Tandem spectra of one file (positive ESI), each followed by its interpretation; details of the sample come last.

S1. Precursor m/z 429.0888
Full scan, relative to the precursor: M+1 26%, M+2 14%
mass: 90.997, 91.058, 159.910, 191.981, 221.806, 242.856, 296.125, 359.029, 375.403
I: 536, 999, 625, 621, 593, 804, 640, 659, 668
Likely siloxane background ion. This scan alone may not settle the call. Confidence 0.93. Retention time: 4.7 min.

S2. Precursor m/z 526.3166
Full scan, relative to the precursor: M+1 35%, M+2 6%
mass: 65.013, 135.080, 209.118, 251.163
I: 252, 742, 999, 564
label: -, C9H11O+, C12H17O3+, C15H23O3+
Likely formula C31H40O6 ([M+NH4]+, ion C31H44NO6+). Likely class: Benzene and substituted derivatives. This scan alone may not settle the call. Confidence 0.87. Retention time: 4.7 min.
Chance of each structure for C31H40O6 [M+NH4]+: CC(C)OCC(O)COc1ccc(C(C)(C)c2ccc(OCC(O)COCc3ccccc3)cc2)cc1 (in silico) (0.17); none of these (0.83)

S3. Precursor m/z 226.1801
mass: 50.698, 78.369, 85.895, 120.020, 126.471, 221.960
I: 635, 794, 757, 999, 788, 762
Tentative composition C13H24NO2+. This scan alone may not settle the call. Much of the strong signal is not assigned to this ion. The spectrum may be mixed. Retention time: 4.7 min.

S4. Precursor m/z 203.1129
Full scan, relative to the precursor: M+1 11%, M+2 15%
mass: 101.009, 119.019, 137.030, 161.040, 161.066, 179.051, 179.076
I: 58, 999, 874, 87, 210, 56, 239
Reads as magnesium adduct ion (MgC8H19O4+). Confidence 0.80. Retention time: 4.8 min.

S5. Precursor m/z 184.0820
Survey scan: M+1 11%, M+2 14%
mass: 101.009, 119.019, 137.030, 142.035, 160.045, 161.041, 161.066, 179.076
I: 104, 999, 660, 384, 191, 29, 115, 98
Reads as magnesium adduct ion (MgC7H14NO3+). Confidence 0.67. Retention time: 4.8 min.

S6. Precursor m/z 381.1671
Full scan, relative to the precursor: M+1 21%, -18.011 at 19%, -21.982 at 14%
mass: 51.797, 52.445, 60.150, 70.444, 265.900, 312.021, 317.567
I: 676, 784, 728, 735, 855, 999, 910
Composition C21H26NaO5+; not identified further. This ion alone may not settle the call. Much of the strong signal is not assigned to this ion. Retention time: 4.7 min.

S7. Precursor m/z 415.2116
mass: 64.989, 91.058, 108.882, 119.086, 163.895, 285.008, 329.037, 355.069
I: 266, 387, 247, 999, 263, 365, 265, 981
Composition C24H31O6+; not identified further. Much of the strong signal is not assigned to this ion. The spectrum may be mixed. Retention time: 4.7 min.

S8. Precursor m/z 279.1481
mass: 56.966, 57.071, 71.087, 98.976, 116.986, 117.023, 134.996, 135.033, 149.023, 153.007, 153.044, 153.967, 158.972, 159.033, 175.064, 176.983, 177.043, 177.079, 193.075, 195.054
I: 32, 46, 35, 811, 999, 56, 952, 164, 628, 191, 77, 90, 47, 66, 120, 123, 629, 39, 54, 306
Reads as calcium adduct ion (CaC11H27O5+). Confidence 0.89. The spectrum may be mixed. Retention time: 4.8 min.

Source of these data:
Species: Homo sapiens
Mass spectrometer: Thermo Scientific Q Exactive Orbitrap
Time: run-in start (before transplantation)
Treatment: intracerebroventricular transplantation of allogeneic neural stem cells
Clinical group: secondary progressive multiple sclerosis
Method: lipidomics positive mode
Material: cerebrospinal fluid
This injection: time group: START
Title: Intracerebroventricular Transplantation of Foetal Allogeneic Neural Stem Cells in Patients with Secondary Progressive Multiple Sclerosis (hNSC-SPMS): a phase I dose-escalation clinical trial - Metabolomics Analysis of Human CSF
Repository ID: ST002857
